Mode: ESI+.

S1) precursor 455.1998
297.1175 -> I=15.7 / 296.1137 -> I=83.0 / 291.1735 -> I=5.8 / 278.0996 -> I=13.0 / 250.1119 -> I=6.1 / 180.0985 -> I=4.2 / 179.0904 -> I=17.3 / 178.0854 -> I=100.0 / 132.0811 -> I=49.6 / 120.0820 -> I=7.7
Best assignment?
Low-mass fragments fit 132.0811 C9H10N+, 120.0820 C8H10N+. Eluted at 185 s.

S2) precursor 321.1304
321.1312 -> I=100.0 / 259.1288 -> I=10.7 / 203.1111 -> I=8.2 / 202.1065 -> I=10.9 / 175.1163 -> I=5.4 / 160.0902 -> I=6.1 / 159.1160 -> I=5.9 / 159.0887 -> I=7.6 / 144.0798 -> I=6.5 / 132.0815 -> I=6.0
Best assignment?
Tentative composition C15H22NaO6+. A better scan would help confirm this. Eluted at 189 s.

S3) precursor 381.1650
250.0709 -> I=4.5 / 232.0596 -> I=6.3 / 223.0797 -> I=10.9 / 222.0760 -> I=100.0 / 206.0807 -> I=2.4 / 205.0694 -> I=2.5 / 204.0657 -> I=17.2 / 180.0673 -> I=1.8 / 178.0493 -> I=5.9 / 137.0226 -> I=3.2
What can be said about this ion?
C18H25N2O7+; most likely C18H24N2O7 as [M+H]+. No structure assigned. Class: Carboxylic acids and derivatives. Eluted at 191 s.
Peak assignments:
178.0493: C9H8NO3+
204.0657: C11H10NO3+
222.0760: C11H12NO4+
250.0709: C12H12NO5+

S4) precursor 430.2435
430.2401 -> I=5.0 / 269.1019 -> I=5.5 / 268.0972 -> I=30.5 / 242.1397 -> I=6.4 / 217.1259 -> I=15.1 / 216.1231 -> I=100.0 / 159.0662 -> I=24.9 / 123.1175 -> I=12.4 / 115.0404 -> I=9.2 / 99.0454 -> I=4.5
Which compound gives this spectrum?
Likely COC(=O)CCC(=O)OCCN1C(C)(C)CC(OC(=O)CCC(=O)OC)CC1(C)C (C21H35NO8, [M+H]+). Class: Carboxylic acids and derivatives. Eluted at 193 s.
Peak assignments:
123.1175: C9H15+
159.0662: C7H11O4+
216.1231: C10H18NO4+
242.1397: C12H20NO4+
430.2401: C21H36NO8+ (precursor)
Chance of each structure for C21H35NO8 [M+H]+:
COC(=O)CCC(=O)OCCN1C(C)(C)CC(OC(=O)CCC(=O)OC)CC1(C)C, p=76%
not listed, p=24%

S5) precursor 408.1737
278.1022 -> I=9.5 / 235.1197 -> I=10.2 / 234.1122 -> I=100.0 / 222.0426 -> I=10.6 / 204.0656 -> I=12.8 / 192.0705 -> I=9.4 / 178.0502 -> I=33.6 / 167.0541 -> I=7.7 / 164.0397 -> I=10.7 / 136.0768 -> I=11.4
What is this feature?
C19H26N3O7+; most likely C19H25N3O7 as [M+H]+. No structure assigned. A better scan would help confirm this. Eluted at 194 s.
Peak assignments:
136.0768: C8H10NO+
178.0502: C9H8NO3+
204.0656: C11H10NO3+
234.1122: C13H16NO3+
235.1197: C13H17NO3+•
278.1022: C14H16NO5+

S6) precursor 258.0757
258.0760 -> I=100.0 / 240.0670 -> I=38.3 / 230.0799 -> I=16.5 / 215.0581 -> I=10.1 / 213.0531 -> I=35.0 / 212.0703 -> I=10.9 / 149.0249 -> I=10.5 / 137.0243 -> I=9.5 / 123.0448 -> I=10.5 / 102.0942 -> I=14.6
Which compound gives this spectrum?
Tentative composition C14H12NO4+. A better scan would help confirm this. Eluted at 195 s.

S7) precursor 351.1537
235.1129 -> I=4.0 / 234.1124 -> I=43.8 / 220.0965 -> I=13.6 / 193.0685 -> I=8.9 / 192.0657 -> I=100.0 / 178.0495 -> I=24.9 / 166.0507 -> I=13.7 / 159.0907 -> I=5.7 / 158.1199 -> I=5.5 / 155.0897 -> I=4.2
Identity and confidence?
C17H23N2O6+; most likely C17H22N2O6 as [M+H]+. No structure assigned. Eluted at 196 s.
Peak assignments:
166.0507: C8H8NO3+
178.0495: C9H8NO3+
192.0657: C10H10NO3+
220.0965: C12H14NO3+
234.1124: C13H16NO3+
Chance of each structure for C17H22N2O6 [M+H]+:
CC(C)CC(C(=O)NC(C)C(=O)O)N1Cc2c(O)cc(O)cc2C1=O (in silico), p=15%
not listed, p=85%

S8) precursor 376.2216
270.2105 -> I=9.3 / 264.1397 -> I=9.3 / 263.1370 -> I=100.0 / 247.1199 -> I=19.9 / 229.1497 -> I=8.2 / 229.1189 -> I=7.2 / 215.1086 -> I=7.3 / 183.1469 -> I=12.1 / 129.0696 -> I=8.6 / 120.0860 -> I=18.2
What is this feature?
Tentative composition C20H30N3O4+. A better scan would help confirm this. Eluted at 197 s.

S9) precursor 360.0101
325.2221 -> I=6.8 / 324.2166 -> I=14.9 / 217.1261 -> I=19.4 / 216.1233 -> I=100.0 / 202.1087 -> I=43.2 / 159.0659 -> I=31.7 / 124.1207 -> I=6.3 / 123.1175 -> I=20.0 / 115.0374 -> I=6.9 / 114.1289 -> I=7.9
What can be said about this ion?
Low-mass fragments fit 123.1175 C9H15+, 114.1289 C7H16N+. Eluted at 201 s.

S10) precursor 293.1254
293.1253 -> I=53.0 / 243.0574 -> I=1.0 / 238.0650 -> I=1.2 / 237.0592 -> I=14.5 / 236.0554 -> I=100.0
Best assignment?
Likely Quinolactacin A, CCC(C)C1N=C(O)c2c1n(C)c1ccccc1c2=O (C16H18N2O2, [M+Na]+). Eluted at 201 s.
Peak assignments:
236.0554: C12H9N2NaO2+•
293.1253: C16H18N2NaO2+ (precursor)
Chance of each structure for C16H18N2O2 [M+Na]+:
Quinolactacin A, CCC(C)C1N=C(O)c2c1n(C)c1ccccc1c2=O, p=74%
Quinolactacin E, CC(C)CC1NC(=O)c2c1n(C)c1ccccc1c2=O, p=4%
not listed, p=22%

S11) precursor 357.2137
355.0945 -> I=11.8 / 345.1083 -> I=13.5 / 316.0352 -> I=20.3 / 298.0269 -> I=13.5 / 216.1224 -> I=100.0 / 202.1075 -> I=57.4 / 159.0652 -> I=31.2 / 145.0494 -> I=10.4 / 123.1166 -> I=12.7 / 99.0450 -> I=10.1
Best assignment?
Low-mass fragments fit 123.1166 C9H15+, 99.0450 C5H7O2+. Eluted at 202 s.

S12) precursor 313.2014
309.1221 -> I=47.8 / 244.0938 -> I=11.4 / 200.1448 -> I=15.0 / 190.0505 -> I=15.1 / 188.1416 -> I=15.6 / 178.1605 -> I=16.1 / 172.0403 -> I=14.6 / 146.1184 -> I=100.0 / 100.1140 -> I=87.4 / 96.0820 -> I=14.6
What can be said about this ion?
Low-mass fragments fit 146.1184 C7H16NO2+. Eluted at 207 s.

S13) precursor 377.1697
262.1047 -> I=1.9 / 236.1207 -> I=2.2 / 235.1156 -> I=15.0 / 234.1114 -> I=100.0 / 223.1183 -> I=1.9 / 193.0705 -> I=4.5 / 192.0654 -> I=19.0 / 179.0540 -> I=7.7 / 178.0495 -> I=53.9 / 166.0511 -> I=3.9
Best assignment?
C19H25N2O6+; most likely C19H24N2O6 as [M+H]+. No structure assigned. Eluted at 213 s.
Peak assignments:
178.0495: C9H8NO3+
192.0654: C10H10NO3+
Chance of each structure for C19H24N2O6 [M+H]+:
CC(C)CC(C(=O)N1CCCC1C(=O)O)N1Cc2c(O)cc(O)cc2C1=O (in silico), p=18%
not listed, p=82%

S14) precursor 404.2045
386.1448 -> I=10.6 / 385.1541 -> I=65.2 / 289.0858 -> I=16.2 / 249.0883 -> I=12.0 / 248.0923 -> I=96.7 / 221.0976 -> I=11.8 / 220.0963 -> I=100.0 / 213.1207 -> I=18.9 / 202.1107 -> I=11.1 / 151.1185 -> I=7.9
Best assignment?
Tentative composition C22H30NO6+. A better scan would help confirm this. Eluted at 215 s.
Peak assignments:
220.0963: C12H14NO3+
248.0923: C13H14NO4+

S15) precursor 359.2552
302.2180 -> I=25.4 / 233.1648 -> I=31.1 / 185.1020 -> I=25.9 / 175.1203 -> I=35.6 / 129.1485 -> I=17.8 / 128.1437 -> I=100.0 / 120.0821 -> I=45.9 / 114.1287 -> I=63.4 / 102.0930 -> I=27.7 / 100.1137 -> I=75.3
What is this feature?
Low-mass fragments fit 128.1437 C8H18N+, 114.1287 C7H16N+. Eluted at 220 s.

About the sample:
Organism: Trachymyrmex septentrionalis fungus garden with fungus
Mass spectrometer: maXis
Sample metadata: extract: dichloromethane-methanol 2:1; strain: JKS1884; method: C18 reverse phase, ESI positive, maXis Q-TOF; material: fungus garden
Data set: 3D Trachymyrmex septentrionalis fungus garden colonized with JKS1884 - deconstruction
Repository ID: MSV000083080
